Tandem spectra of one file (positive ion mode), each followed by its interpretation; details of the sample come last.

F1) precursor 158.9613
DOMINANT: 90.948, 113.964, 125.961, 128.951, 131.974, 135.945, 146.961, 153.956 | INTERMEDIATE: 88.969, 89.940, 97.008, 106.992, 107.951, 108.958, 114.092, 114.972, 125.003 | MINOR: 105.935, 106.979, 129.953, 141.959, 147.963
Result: Reads as inorganic or metal-containing ion. RT 0.2 min.

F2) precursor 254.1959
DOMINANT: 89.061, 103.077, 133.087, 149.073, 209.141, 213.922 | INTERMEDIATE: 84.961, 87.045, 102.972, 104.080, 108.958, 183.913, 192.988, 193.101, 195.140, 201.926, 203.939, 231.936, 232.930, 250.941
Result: Tentative composition C11H28NO5+. Some main peaks are unassigned, so the spectrum may be mixed. RT 0.3 min.

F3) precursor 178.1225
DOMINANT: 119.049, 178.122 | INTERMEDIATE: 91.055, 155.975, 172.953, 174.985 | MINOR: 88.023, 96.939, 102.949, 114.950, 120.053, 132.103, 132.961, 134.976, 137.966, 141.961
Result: Tentative composition C11H16NO+. RT 0.2 min.
Assigned peaks: 91.055 C7H7+ (loss of C4H9NO); 119.049 C8H7O+ (loss of C3H9N); 178.122 C11H16NO+ precursor

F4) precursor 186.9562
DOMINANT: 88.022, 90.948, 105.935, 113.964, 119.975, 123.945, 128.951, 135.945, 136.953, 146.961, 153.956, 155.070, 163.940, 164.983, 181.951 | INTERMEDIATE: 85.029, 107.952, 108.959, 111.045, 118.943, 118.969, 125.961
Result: Reads as inorganic or metal-containing ion. RT 0.2 min.

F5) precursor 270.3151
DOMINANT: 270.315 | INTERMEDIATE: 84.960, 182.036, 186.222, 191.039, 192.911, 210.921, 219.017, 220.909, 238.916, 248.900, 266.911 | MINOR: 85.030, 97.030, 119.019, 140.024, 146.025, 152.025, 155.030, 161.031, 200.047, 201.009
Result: Tentative composition C18H40N+. A better scan would help confirm this. RT 0.3 min.

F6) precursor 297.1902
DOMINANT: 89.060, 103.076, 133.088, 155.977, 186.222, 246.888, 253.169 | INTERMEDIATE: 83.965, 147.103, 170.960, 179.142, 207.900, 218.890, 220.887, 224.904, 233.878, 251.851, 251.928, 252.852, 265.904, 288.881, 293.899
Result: [M+H]+ of C13H28O7; best candidate, uncertain: hexaethylene glycol monomethyl ether, COCCOCCOCCOCCOCCOCCO. A better scan would help confirm this. RT 0.2 min.
Candidates for C13H28O7 [M+H]+, with the chance of each: hexaethylene glycol monomethyl ether, COCCOCCOCCOCCOCCOCCO 0.52; not listed 0.48
Assigned peaks: 89.060 C4H9O2+; 103.076 C5H11O2+ (loss of C8H18O5); 147.103 C7H15O3+ (loss of C6H14O4); 179.142 C12H19O+ (loss of CH10O6)

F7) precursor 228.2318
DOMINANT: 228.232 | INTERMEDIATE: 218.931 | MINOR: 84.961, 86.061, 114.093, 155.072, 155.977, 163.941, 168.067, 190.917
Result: Tentative composition C14H30NO+. A better scan would help confirm this. RT 0.2 min.

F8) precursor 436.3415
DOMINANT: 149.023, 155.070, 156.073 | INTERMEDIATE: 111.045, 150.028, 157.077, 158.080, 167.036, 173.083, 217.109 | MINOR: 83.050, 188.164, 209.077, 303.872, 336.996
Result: C26H46NO4+; most likely C26H42O4 as [M+NH4]+. No structure assigned. Likely class: Benzene and substituted derivatives. A better scan would help confirm this. RT 0.2 min.
Candidates for C26H42O4 [M+NH4]+, with the chance of each: Dinonyl phthalate, CCCCCCCCCOC(=O)c1ccccc1C(=O)OCCCCCCCCC 0.07; dinonan-2-yl benzene-1,3-dicarboxylate, CCCCCCCC(C)OC(=O)c1cccc(C(=O)OC(C)CCCCCCC)c1 0.03; not listed 0.90
Assigned peaks: 83.050 C5H7O+; 111.045 C6H7O2+; 149.023 C8H5O3+; 167.036 C8H7O4+

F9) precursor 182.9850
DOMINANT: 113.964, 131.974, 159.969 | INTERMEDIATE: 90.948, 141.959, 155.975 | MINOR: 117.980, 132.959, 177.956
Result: Reads as inorganic or metal-containing ion. RT 0.2 min.

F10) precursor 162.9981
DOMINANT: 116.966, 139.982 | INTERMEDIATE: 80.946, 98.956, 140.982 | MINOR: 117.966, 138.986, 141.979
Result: Reads as inorganic or metal-containing ion. RT 0.2 min.

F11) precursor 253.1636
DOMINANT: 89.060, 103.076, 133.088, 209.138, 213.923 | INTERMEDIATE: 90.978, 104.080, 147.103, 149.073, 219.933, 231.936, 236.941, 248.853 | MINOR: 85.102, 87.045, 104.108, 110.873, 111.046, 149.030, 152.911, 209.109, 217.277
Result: [M+H]+ of C11H24O6; a weak lead is 2,5,8,11,14-Pentaoxahexadecan-16-ol, COCCOCCOCCOCCOCCO or something close to it. RT 0.2 min.
Candidates for C11H24O6 [M+H]+, with the chance of each: 2,5,8,11,14-Pentaoxahexadecan-16-ol, COCCOCCOCCOCCOCCO 0.39; not listed 0.61
Assigned peaks: 85.102 C6H13+ (loss of C5H12O6); 87.045 C4H7O2+ (loss of C7H18O4); 89.060 C4H9O2+ (loss of C7H16O4); 103.076 C5H11O2+ (loss of C6H14O4); 147.103 C7H15O3+ (loss of C4H10O3); 209.138 C9H21O5+ (loss of C2H4O)

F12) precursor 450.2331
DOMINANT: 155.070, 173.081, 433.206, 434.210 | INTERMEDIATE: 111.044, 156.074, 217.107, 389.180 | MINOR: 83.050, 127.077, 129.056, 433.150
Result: Likely 1,4,7,14,17,20-hexaoxacyclohexacosane-8,13,21,26-tetrone, O=C1CCCCC(=O)OCCOCCOC(=O)CCCCC(=O)OCCOCCO1 (C20H32O10, [M+NH4]+). Likely class: Carboxylic acids and derivatives. RT 0.3 min.
Candidates for C20H32O10 [M+NH4]+, with the chance of each: 1,4,7,14,17,20-hexaoxacyclohexacosane-8,13,21,26-tetrone, O=C1CCCCC(=O)OCCOCCOC(=O)CCCCC(=O)OCCOCCO1 0.74; not listed 0.26
Assigned peaks: 83.050 C5H7O+; 111.044 C6H7O2+; 217.107 C10H17O5+; 389.180 C18H29O9+ (loss of C2H7NO); 433.206 C20H33O10+ (loss of NH3)

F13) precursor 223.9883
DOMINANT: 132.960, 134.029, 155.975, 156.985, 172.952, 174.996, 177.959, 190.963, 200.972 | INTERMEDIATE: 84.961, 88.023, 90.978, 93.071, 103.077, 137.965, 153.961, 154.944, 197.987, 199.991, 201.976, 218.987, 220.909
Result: Reads as inorganic or metal-containing ion. RT 0.3 min.

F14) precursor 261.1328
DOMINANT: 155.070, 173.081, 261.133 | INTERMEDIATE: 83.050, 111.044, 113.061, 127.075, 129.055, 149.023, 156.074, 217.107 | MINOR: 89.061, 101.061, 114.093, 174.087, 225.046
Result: Reads as magnesium adduct ion (MgC12H19N3O2+). RT 0.1 min.

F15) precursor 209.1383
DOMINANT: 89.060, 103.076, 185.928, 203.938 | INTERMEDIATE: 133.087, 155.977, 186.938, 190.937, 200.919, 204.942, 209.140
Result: Ion formula C9H21O5+; adduct and structure open. Some main peaks are unassigned, so the spectrum may be mixed. RT 0.2 min.

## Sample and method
Organism: Homo sapiens
Instrument: Q Exactive
Preparation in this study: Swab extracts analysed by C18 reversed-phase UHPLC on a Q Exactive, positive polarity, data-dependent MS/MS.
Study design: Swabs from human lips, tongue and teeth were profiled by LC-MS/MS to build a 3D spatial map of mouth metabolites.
Method: C18 RP-UHPLC, Q Exactive, positive mode
Material: mouth swab
Title: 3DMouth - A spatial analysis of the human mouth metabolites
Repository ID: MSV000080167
